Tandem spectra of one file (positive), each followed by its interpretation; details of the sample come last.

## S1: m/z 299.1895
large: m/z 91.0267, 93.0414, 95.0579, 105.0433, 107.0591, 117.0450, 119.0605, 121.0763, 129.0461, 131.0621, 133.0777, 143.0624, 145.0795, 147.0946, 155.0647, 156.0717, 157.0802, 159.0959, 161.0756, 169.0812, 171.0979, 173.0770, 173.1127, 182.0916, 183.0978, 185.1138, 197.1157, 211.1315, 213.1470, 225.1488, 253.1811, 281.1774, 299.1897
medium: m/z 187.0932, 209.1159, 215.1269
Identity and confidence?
Neutral losses: H2O to 281.1774. Fragments with one fitting formula: 121.0763 C7H9N2+. RT = 5.7 min

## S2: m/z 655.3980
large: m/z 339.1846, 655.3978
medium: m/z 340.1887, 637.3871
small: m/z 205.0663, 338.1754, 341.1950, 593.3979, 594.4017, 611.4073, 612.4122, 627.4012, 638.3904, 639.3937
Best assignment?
C40H56NaO6+; most likely C40H56O6 as [M+Na]+. No structure assigned. RT = 5.8 min

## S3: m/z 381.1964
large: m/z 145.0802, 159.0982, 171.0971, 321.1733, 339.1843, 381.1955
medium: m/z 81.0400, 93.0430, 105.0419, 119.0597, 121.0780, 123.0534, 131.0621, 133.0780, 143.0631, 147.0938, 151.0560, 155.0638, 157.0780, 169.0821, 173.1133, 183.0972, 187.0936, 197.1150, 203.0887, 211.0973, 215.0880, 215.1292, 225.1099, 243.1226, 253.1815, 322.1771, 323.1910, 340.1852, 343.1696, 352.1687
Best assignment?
Neutral losses: C2H2O to 339.1843. RT = 5.8 min

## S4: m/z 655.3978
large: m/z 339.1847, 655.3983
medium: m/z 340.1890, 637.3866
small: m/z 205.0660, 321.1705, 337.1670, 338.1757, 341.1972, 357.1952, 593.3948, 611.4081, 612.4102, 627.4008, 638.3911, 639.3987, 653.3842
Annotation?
C40H56NaO6+; most likely C40H56O6 as [M+Na]+. No structure assigned. RT = 5.8 min

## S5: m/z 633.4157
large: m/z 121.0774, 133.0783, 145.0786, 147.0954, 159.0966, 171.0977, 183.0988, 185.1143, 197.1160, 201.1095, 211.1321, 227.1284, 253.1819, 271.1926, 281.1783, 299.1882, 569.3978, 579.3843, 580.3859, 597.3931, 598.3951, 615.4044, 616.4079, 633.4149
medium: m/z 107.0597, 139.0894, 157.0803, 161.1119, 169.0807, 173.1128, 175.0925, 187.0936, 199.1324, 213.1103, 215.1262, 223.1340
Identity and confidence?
The ion is C40H57O6+. This ion alone may not settle the call. RT = 5.8 min

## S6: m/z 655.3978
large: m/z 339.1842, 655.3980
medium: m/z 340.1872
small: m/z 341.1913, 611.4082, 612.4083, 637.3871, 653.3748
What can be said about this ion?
C40H56NaO6+; most likely C40H56O6 as [M+Na]+. No structure assigned. RT = 5.8 min

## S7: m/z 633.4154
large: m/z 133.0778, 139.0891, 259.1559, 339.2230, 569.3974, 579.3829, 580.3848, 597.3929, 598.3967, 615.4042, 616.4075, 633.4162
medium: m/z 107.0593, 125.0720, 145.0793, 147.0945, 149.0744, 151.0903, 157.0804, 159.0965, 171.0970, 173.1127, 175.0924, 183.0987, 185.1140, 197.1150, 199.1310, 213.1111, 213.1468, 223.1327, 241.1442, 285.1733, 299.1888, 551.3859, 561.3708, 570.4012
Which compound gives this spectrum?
Best ion formula, uncertain: C40H57O6+. This ion alone may not settle the call. RT = 5.9 min

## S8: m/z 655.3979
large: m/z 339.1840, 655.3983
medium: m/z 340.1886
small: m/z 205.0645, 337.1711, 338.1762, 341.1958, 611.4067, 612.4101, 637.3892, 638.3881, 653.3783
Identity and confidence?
C40H56NaO6+; most likely C40H56O6 as [M+Na]+. No structure assigned. RT = 5.9 min

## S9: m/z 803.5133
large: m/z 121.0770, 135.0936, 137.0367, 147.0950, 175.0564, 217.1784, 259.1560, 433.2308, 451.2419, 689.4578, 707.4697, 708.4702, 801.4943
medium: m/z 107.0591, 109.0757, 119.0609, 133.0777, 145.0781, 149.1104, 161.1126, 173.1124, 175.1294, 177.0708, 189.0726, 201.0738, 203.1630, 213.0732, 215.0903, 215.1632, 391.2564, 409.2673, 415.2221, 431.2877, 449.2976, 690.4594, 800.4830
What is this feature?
Fragments with one fitting formula: 119.0609 C7H7N2+, 109.0757 C6H9N2+. RT = 5.9 min

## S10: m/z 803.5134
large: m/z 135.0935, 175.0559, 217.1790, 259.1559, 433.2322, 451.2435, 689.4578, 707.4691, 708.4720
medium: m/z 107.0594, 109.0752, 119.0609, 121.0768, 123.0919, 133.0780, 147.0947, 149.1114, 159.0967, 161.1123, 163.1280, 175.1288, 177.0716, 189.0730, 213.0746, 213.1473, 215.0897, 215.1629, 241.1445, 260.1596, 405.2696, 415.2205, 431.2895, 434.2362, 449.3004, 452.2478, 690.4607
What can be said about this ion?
Fragments with one fitting formula: 123.0919 C7H11N2+, 119.0609 C7H7N2+. RT = 5.9 min

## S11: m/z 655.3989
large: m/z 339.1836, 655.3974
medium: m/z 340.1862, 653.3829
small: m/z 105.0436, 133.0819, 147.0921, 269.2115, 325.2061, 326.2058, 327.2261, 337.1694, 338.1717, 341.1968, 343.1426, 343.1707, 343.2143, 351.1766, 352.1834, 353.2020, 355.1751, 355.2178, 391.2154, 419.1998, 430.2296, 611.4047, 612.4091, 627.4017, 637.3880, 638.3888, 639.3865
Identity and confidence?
C40H56NaO6+; most likely C40H56O6 as [M+Na]+. No structure assigned. RT = 5.9 min

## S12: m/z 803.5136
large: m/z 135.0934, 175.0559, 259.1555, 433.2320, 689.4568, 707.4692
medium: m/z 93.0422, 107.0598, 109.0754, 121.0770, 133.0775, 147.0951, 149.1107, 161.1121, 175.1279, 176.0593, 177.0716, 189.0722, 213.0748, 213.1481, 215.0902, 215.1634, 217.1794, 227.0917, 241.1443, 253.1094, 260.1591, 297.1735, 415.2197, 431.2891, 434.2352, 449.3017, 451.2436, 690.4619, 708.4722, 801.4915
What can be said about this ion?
Fragments with one fitting formula: 107.0598 C6H7N2+. RT = 5.9 min

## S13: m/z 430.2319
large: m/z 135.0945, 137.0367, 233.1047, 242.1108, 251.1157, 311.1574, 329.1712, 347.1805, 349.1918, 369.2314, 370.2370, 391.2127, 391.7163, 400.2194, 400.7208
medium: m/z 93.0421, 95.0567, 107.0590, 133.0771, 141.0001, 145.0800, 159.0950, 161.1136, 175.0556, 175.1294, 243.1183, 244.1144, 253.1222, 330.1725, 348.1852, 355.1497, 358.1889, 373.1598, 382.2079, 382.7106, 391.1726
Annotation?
Neutral losses: CH2O to 400.2194. RT = 5.9 min

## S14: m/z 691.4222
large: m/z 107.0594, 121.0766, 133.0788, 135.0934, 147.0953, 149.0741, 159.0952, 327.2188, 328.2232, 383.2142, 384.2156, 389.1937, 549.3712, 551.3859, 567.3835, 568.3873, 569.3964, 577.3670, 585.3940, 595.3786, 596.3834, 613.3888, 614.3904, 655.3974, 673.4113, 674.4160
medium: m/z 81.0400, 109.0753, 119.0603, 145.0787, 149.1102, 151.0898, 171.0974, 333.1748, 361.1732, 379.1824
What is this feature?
Best ion formula, uncertain: C42H59O8+. RT = 6.0 min

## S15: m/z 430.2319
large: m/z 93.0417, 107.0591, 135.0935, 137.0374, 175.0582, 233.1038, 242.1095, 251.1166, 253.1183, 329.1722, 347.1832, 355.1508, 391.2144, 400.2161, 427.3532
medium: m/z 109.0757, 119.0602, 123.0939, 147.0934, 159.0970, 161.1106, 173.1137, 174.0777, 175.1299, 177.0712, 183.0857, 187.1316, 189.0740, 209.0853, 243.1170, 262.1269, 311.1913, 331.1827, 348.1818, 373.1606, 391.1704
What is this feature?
Fragments with one fitting formula: 174.0777 C8H8N5+, 119.0602 C7H7N2+, 109.0757 C6H9N2+. RT = 6.0 min

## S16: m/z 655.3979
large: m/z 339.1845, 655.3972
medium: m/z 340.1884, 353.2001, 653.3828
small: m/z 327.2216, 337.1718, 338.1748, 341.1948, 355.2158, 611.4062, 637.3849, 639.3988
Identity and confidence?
The ion is C40H56NaO6+. RT = 6.1 min

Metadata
Organism: Sarcophyton glaucum
MS platform: maXis
This injection: method: C18 reverse phase, ESI positive, maXis; extract: dichloromethane-methanol (1:1); material: soft coral crude extract; latitude and longitude as deposited: 7.70 N, 134.56 E; strain: S. glaucum clade F
Study: Sarcophyton coral samples from Palau
Tags: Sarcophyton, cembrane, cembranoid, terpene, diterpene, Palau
